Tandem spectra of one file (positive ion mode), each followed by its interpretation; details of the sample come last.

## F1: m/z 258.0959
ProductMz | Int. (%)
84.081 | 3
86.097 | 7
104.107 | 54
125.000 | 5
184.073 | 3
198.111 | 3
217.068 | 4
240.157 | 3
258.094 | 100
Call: Low-mass fragments fit 104.107 C5H14NO+, 86.097 C5H12N+. Possible markers: 104.107 (choline). Elutes at 37 s.

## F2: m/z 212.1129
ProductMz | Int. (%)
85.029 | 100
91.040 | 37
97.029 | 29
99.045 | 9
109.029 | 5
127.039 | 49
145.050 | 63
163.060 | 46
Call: Tentatively Methyl beta-galactoside, COC1OC(CO)C(O)C(O)C1O or a related isomer (C7H14O6, [M+NH4]+). Elutes at 44 s.
Ranked candidates for C7H14O6 [M+NH4]+: Methyl beta-galactoside, COC1OC(CO)C(O)C(O)C1O 0.51 | 1-(5-hydroxy-4-methoxy-1,3-dioxan-2-yl)ethane-1,2-diol, COC1OC(C(O)CO)OCC1O 0.11 | none of these 0.38
Peak assignments: m/z 85.029 C4H5O2+ | m/z 91.040 C3H7O3+ | m/z 97.029 C5H5O2+ | m/z 99.045 C5H7O2+ | m/z 109.029 C6H5O2+ | m/z 127.039 C6H7O3+ loss of CH11NO3 | m/z 145.050 C6H9O4+ loss of CH9NO2 | m/z 163.060 C6H11O5+ loss of CH7NO

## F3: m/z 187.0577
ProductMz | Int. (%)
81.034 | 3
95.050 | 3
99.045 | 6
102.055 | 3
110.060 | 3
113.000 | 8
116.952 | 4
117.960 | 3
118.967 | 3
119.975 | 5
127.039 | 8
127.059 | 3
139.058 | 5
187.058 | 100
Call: Ion formula probably C6H12NaO5+. A better scan would help confirm this. Elutes at 45 s.

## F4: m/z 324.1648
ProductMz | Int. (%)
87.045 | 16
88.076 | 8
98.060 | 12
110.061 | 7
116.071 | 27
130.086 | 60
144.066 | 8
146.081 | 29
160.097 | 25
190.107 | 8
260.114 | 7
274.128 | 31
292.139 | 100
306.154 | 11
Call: Mass differences fit CH4O to 292.139. Low-mass fragments fit 146.081 C6H12NO3+, 144.066 C6H10NO3+, 130.086 C6H12NO2+, 116.071 C5H10NO2+, 110.061 C6H8NO+, 98.060 C5H8NO+, 88.076 C4H10NO+, 87.045 C4H7O2+. Elutes at 52 s.

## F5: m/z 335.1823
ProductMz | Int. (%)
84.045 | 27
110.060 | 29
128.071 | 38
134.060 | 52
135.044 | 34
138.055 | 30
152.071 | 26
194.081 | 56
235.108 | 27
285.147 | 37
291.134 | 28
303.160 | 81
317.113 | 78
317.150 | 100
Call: Low-mass fragments fit 128.071 C6H10NO2+, 110.060 C6H8NO+, 84.045 C4H6NO+. Possible markers: 84.045 (glutamate or glutamine fragment). Elutes at 38 s.

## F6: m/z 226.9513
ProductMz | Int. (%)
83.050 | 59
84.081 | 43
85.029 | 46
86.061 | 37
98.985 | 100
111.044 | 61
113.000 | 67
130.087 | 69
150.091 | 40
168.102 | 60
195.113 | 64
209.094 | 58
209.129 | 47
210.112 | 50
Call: Not annotated. Elutes at 36 s.

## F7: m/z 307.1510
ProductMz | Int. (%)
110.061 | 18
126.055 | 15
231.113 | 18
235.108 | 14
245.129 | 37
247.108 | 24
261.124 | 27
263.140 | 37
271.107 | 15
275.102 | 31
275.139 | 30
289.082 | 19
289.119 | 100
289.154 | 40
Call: Ion formula probably C12H23N2O7+. This spectrum alone may not be enough to confirm it. Elutes at 38 s.

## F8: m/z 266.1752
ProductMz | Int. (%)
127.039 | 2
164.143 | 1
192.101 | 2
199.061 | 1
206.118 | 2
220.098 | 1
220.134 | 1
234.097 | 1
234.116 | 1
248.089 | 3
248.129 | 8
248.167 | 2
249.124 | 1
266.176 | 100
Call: Ion formula probably C15H24NO3+. Elutes at 41 s.

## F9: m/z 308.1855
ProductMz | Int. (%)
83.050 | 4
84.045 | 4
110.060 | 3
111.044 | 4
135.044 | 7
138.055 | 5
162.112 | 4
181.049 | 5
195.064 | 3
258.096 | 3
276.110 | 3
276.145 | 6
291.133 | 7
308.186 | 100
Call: Ion formula probably C17H26NO4+. A better scan would help confirm this. Elutes at 46 s.
Peak assignments: m/z 83.050 C5H7O+ | m/z 84.045 C4H6NO+ | m/z 110.060 C6H8NO+ | m/z 111.044 C6H7O2+ | m/z 135.044 C8H7O2+ | m/z 138.055 C7H8NO2+ | m/z 162.112 C7H16NO3+ | m/z 181.049 C9H9O4+ | m/z 308.186 C17H26NO4+ precursor

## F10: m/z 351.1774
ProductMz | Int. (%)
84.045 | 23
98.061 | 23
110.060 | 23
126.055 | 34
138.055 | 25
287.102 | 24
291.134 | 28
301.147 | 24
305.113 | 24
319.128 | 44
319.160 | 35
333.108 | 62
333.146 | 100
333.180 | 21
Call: Low-mass fragments fit 138.055 C7H8NO2+, 126.055 C6H8NO2+, 110.060 C6H8NO+, 98.061 C5H8NO+, 84.045 C4H6NO+. Possible markers: 84.045 (glutamate or glutamine fragment). Elutes at 38 s.

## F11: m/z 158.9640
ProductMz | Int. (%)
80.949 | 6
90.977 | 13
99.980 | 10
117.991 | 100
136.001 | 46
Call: Reads as inorganic or metal-containing ion. A better scan would help confirm this. Elutes at 35 s.

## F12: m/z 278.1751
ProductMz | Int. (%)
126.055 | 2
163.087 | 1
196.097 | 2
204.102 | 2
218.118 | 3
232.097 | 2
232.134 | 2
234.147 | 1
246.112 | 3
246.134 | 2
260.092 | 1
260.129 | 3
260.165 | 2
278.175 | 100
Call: Ion formula probably C16H24NO3+. Elutes at 40 s.
Peak assignments: m/z 126.055 C6H8NO2+ | m/z 196.097 C10H14NO3+ loss of C6H10 | m/z 204.102 C12H14NO2+ loss of C4H10O | m/z 218.118 C13H16NO2+ loss of C3H8O | m/z 232.134 C14H18NO2+ loss of C2H6O | m/z 260.165 C16H22NO2+ loss of H2O | m/z 278.175 C16H24NO3+ precursor

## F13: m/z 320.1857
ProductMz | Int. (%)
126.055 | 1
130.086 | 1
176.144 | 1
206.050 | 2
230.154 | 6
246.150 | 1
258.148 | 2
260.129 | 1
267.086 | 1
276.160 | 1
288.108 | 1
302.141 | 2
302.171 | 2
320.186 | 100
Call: Ion formula probably C18H26NO4+. Elutes at 41 s.
Peak assignments: m/z 126.055 C6H8NO2+ | m/z 130.086 C6H12NO2+ | m/z 176.144 C12H18N+ | m/z 230.154 C15H20NO+ loss of C3H6O3 | m/z 246.150 C15H20NO2+ loss of C3H6O2 | m/z 260.129 C15H18NO3+ loss of C3H8O | m/z 276.160 C16H22NO3+ loss of C2H4O | m/z 320.186 C18H26NO4+ precursor

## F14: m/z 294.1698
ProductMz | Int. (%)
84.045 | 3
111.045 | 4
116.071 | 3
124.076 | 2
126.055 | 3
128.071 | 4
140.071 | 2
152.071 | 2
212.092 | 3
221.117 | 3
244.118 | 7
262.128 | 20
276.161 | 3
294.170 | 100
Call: Ion formula probably C16H24NO4+. Elutes at 44 s.
Peak assignments: m/z 84.045 C4H6NO+ | m/z 111.045 C6H7O2+ | m/z 116.071 C5H10NO2+ | m/z 124.076 C7H10NO+ | m/z 126.055 C6H8NO2+ | m/z 128.071 C6H10NO2+ | m/z 140.071 C7H10NO2+ | m/z 152.071 C8H10NO2+ | m/z 212.092 C10H14NO4+ loss of C6H10 | m/z 221.117 C13H17O3+ loss of C3H7NO | m/z 276.161 C16H22NO3+ loss of H2O | m/z 294.170 C16H24NO4+ precursor

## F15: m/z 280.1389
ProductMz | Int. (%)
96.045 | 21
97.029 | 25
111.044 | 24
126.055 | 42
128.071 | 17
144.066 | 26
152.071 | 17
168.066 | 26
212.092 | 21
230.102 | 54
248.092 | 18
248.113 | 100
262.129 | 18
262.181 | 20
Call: Likely formula C11H21NO7 ([M+H]+, ion C11H22NO7+). Elutes at 45 s.
Peak assignments: m/z 96.045 C5H6NO+ | m/z 97.029 C5H5O2+ | m/z 111.044 C6H7O2+ | m/z 126.055 C6H8NO2+ | m/z 128.071 C6H10NO2+ | m/z 144.066 C6H10NO3+ | m/z 152.071 C8H10NO2+ | m/z 168.066 C8H10NO3+ | m/z 212.092 C10H14NO4+ loss of CH8O3 | m/z 262.129 C11H20NO6+ loss of H2O

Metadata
Source given for the study: environmental samples
Mass spectrometer: Q Exactive
Preparation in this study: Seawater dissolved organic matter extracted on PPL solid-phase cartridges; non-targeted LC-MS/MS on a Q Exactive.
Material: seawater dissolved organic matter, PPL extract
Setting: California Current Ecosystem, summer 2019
Extract: PPL solid-phase extraction
Dataset: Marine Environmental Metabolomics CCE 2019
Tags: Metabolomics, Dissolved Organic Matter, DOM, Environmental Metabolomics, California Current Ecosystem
